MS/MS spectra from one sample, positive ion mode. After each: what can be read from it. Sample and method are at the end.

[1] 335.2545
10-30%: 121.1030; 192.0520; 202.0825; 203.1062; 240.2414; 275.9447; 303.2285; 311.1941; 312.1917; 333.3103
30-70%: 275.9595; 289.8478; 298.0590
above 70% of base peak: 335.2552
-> Best ion formula, uncertain: C19H36NaO3+. This ion alone may not settle the call. It comes off at 417 s.

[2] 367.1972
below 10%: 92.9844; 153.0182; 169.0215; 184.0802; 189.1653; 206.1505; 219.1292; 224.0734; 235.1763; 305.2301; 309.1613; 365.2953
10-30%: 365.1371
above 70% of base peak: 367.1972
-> Unassigned. It comes off at 420 s.

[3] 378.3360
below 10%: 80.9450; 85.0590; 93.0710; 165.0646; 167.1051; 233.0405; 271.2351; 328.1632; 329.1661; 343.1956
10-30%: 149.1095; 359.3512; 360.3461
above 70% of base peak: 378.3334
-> Best ion formula, uncertain: C22H45NNaO2+. This ion alone may not settle the call. It comes off at 420 s.

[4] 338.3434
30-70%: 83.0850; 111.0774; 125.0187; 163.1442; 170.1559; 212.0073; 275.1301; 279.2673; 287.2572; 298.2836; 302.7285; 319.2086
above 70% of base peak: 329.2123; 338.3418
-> Best ion formula, uncertain: C22H44NO+. A better scan would help confirm this. It comes off at 421 s.

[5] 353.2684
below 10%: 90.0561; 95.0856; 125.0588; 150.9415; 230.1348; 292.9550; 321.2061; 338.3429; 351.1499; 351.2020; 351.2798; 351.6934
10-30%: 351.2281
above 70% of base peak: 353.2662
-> By mass alone: 95.0856 C7H11+. It comes off at 423 s.

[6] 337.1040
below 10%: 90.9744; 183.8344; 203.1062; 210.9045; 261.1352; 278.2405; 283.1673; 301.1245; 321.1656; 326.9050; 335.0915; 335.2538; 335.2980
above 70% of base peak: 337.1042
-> Best ion formula, uncertain: C18H18NaO5+. A better scan would help confirm this. It comes off at 424 s.

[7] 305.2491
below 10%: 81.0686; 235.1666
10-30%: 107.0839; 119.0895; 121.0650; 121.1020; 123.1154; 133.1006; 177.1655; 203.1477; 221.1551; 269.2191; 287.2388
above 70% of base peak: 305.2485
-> Ion formula C20H33O2+; adduct and structure open. It comes off at 426 s.

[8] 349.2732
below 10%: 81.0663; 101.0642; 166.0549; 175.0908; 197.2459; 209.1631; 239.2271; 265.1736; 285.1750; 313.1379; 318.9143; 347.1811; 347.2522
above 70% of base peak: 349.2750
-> Best ion formula, uncertain: C22H37O3+. A better scan would help confirm this. It comes off at 428 s.

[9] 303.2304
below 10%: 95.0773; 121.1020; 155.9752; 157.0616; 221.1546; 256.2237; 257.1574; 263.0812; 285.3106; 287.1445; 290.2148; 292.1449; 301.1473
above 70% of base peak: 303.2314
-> Best ion formula, uncertain: C18H32NaO2+. A better scan would help confirm this. It comes off at 430 s.

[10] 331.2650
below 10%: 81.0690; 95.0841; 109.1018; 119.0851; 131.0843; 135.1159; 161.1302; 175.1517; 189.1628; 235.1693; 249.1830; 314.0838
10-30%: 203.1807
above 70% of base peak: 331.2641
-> Best ion formula, uncertain: C22H35O2+. It comes off at 433 s.

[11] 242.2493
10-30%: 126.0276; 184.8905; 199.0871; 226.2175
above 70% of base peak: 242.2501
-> Best ion formula, uncertain: C15H32NO+. A better scan would help confirm this. It comes off at 436 s.

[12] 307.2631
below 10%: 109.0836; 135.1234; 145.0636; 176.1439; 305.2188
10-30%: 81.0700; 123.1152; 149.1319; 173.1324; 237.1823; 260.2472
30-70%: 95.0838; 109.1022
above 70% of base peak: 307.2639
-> Ion formula C20H35O2+; adduct and structure open. It comes off at 440 s.

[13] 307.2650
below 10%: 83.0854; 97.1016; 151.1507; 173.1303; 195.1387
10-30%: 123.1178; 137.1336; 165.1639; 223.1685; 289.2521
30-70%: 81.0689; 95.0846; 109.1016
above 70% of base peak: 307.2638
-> C20H35O2+; most likely C20H34O2 as [M+H]+. No structure assigned. It comes off at 441 s.

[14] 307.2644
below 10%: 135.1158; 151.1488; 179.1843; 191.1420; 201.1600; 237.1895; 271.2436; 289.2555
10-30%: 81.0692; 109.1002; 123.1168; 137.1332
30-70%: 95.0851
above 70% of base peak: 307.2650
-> Ion formula C20H35O2+; adduct and structure open. A better scan would help confirm this. Estimated probability 0.98. It comes off at 442 s.
Annotated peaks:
- 81.0692 C6H9+
- 95.0851 C7H11+
- 123.1168 C9H15+
- 137.1332 C10H17+
- 151.1488 C11H19+
- 271.2436 C20H31+ (2 H2O lost)
- 307.2650 precursor

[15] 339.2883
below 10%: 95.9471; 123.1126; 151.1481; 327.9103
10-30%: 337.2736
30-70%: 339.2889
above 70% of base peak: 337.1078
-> Best ion formula, uncertain: C21H39O3+. A better scan would help confirm this. It comes off at 443 s.

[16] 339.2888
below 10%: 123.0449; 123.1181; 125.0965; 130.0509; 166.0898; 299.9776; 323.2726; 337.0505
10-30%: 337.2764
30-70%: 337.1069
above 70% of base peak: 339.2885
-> Best ion formula, uncertain: C21H39O3+. A better scan would help confirm this. It comes off at 443 s.

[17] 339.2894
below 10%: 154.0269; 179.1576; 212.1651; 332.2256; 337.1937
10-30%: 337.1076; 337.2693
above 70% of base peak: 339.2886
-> Best ion formula, uncertain: C21H39O3+. A better scan would help confirm this. It comes off at 445 s.

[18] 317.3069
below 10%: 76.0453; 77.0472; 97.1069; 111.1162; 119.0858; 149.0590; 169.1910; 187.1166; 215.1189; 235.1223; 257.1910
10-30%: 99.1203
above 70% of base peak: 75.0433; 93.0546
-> Tentatively the lipid MG O-16:0 (C19H40O3, [M+H]+). A better scan would help confirm this. Estimated probability 0.50. It comes off at 445 s.
Annotated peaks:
- 75.0433 C3H7O2+
- 93.0546 C3H9O3+
- 111.1162 C8H15+

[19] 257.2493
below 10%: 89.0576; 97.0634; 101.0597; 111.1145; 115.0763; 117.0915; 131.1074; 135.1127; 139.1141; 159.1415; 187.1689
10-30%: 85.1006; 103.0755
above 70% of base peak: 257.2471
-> Ion formula C16H33O2+; adduct and structure open. A better scan would help confirm this. It comes off at 447 s.

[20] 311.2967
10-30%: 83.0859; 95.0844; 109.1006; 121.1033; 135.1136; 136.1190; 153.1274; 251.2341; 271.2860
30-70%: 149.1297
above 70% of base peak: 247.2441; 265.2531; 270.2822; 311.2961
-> Ion formula C20H39O2+; adduct and structure open. A better scan would help confirm this. It comes off at 450 s.

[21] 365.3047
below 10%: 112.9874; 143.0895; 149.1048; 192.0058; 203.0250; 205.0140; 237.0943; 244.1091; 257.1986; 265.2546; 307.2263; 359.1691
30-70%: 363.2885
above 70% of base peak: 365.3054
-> Best ion formula, uncertain: C23H41O3+. A better scan would help confirm this. It comes off at 450 s.

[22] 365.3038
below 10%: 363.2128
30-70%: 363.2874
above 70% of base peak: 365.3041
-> Best ion formula, uncertain: C23H41O3+. A better scan would help confirm this. It comes off at 451 s.

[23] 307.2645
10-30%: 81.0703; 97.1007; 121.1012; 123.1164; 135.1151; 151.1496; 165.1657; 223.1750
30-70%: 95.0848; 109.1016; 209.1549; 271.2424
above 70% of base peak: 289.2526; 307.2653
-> Tentatively the lipid FA 20:3 (C20H34O2, [M+H]+). A better scan would help confirm this. Estimated probability 0.68. It comes off at 451 s.
Annotated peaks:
- 81.0703 C6H9+
- 95.0848 C7H11+
- 97.1007 C7H13+
- 109.1016 C8H13+
- 121.1012 C9H13+
- 123.1164 C9H15+
- 209.1549 C13H21O2+ (C7H14 lost)
- 271.2424 C20H31+ (2 H2O lost)
- 289.2526 C20H33O+ (H2O lost)
- 307.2653 precursor

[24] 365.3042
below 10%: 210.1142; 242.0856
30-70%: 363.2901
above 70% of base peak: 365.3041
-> Best ion formula, uncertain: C23H41O3+. A better scan would help confirm this. It comes off at 452 s.

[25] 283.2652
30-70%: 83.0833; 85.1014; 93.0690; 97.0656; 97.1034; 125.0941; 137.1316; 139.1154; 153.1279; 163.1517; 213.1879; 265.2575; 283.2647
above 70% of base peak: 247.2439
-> Mass differences fit 2 H2O to 247.2439. By mass alone: 153.1279 C10H17O+, 97.0656 C6H9O+, 85.1014 C6H13+. It comes off at 453 s.

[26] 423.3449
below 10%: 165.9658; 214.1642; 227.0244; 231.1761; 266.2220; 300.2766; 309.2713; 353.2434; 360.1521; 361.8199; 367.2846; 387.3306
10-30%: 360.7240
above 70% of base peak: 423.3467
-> Ion formula C24H48NaO4+; adduct and structure open. This ion alone may not settle the call. It comes off at 461 s.

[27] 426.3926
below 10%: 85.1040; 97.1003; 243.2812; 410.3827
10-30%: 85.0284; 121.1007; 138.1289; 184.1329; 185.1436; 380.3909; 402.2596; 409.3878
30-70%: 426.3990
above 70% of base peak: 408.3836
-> Formula candidates: C26H52NO3+ (36% of fragment height). Top candidate: [M+H]+ of C26H51NO3. If C26H52NO3+: peaks explained: 408.3836 C26H50NO2+, 380.3909 C25H50NO+, 184.1329 C10H18NO2+, 138.1289 C9H16N+, 121.1007 C9H13+, 85.0284 C4H5O2+. It comes off at 464 s.

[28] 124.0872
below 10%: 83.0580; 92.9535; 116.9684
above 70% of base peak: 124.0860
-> Best ion formula, uncertain: C6H10N3+. A better scan would help confirm this. It comes off at 466 s.

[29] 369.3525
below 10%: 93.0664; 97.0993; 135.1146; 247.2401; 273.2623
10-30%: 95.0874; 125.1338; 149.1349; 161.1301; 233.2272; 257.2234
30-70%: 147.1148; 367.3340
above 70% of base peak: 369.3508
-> Best ion formula, uncertain: C27H45+. It comes off at 468 s.

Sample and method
Organism: Homo sapiens
MS platform: impact
Method: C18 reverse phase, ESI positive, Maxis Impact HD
Clinical group: healthy
Material: feces
Extract: ethanol-water (9:1)
Time: day 2
Study: Malawi Legume Study
